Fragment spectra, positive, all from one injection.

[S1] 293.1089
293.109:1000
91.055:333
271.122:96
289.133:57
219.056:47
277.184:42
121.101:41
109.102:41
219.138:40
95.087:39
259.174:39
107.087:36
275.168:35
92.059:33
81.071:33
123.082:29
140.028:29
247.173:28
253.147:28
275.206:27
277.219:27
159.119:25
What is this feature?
By mass alone: 91.055 C7H7+. Often a marker: 91.055 (benzyl or tropylium); isomers are possible. Retention 4.2 min.

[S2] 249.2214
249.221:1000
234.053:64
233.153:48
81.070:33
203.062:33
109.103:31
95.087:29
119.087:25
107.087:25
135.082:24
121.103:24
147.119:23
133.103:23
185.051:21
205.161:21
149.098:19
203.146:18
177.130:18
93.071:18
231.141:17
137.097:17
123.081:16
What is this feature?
Ion formula C17H29O+; adduct and structure open. Another ion of the same compound would help confirm this. Retention 4.2 min.

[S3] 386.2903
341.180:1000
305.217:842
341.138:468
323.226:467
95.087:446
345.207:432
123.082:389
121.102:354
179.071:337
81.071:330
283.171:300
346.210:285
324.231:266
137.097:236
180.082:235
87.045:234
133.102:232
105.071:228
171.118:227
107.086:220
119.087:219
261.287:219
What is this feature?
Ion formula probably C21H40NO5+. Retention 4.3 min.

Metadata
Acquired on: Orbitrap (Q-Exactive)
Study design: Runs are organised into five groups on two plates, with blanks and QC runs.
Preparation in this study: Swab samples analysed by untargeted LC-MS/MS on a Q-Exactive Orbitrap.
Sample metadata: run type: pooled QC
Accession: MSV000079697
